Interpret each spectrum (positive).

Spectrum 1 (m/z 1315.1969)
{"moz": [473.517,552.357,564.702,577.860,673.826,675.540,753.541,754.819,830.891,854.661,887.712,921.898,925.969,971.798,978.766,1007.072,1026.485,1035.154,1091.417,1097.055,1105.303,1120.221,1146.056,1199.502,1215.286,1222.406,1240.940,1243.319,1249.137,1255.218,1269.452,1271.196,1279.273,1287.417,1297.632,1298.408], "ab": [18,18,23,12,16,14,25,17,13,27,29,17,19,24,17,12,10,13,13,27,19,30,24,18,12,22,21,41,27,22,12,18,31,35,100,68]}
Tentative composition C90H156NO4+. Another ion of the same compound would help confirm this. Retention time: 4316 s.

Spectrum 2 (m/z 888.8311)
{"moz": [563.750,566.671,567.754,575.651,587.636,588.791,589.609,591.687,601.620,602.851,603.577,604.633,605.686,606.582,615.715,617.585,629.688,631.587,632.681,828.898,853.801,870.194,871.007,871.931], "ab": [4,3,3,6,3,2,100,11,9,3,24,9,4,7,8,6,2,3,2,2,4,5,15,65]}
Tentative composition C57H110NO5+. A better scan would help confirm this. Retention time: 4316 s.

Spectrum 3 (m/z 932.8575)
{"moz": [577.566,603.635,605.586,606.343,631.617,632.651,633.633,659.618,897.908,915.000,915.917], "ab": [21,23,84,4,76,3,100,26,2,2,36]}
Tentative composition C59H114NO6+. Retention time: 4319 s.

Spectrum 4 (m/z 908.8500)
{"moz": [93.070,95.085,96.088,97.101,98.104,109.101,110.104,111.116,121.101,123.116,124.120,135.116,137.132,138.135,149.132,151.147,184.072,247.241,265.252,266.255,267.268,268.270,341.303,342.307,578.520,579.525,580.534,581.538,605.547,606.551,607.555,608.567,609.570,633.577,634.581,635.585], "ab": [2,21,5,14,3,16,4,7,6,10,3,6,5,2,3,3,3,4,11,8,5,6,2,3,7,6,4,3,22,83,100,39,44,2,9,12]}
Tentative composition C57H112NO6+. The selected precursor is its M+2 isotope peak. Retention time: 4321 s.

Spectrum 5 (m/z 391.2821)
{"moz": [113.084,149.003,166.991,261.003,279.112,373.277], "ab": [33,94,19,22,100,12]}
Tentative composition C24H39O4+. A better scan would help confirm this. Some main peaks are unassigned, so the spectrum may be mixed. Retention time: 4327 s.

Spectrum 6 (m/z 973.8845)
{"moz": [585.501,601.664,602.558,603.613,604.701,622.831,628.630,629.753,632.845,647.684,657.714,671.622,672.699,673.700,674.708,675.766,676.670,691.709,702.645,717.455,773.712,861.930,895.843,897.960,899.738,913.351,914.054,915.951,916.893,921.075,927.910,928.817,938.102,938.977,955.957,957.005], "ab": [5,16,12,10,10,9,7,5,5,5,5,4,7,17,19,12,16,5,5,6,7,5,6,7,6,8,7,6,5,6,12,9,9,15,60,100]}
Tentative composition C61H117N2O6+. Another ion of the same compound would help confirm this. Retention time: 4328 s.

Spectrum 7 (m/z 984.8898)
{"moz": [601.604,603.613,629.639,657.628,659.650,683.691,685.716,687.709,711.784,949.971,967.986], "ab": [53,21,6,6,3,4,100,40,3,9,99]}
Tentative composition C63H118NO6+. Retention time: 4330 s.

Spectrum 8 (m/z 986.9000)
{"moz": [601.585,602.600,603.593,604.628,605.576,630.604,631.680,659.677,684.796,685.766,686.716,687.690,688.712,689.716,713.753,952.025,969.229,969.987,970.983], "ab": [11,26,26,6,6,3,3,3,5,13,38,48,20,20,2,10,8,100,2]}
The ion is C63H118NO6+. The selected precursor is its M+2 isotope peak. Retention time: 4335 s.

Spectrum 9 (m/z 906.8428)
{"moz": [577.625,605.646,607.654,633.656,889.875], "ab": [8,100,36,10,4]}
The ion is C57H112NO6+. A better scan would help confirm this. (p = 0.98). Retention time: 4338 s.
Peaks:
  577.625: C40H81O+

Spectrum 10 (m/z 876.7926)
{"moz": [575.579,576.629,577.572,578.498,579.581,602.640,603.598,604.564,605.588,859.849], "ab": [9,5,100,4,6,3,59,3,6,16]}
The ion is C55H106NO6+. A better scan would help confirm this. Retention time: 4338 s.

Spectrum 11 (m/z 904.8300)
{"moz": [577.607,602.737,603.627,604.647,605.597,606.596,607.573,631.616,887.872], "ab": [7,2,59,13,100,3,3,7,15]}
The ion is C57H110NO6+. A better scan would help confirm this. Retention time: 4339 s.

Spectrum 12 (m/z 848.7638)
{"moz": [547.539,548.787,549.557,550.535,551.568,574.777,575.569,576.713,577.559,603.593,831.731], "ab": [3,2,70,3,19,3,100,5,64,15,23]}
Tentative composition C53H102NO6+. Retention time: 4344 s.

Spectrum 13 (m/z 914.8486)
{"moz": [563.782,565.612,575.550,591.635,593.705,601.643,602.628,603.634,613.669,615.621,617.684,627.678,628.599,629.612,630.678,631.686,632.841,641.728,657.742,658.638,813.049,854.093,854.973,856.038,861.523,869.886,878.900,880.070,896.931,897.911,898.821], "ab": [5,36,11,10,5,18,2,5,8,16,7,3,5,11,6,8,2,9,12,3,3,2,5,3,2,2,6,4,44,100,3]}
Tentative composition C59H112NO5+. A better scan would help confirm this. Retention time: 4346 s.

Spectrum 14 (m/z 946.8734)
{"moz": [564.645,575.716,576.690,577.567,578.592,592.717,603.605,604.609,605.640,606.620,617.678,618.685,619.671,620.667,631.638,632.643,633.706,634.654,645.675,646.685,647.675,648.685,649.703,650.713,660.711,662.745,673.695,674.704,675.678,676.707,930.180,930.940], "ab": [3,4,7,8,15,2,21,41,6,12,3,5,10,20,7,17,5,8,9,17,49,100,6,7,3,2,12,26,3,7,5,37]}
Tentative composition C60H116NO6+. Retention time: 4349 s.

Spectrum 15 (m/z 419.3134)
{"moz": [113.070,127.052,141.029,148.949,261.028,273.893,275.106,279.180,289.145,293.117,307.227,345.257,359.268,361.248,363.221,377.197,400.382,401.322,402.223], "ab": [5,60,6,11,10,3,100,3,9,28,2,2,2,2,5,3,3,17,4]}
The ion is C26H43O4+. A better scan would help confirm this. Some main peaks are unassigned, so the spectrum may be mixed. Retention time: 4350 s.

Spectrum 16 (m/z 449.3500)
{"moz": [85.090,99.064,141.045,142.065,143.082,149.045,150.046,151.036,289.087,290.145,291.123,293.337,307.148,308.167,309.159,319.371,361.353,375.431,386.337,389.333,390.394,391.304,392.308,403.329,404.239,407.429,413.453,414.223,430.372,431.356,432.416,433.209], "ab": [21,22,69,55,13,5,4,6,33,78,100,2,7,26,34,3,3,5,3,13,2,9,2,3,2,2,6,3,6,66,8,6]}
Fragments with one fitting formula: 142.065 C10H8N+, 141.045 C9H5N2+. Retention time: 4351 s.

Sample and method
Sample origin: Mus musculus
MS platform: LTQ Orbitrap Velos
Time: 4 days
Material: lung
Method: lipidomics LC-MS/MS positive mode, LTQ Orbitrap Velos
Treatment: mock infection (PBS)
Title: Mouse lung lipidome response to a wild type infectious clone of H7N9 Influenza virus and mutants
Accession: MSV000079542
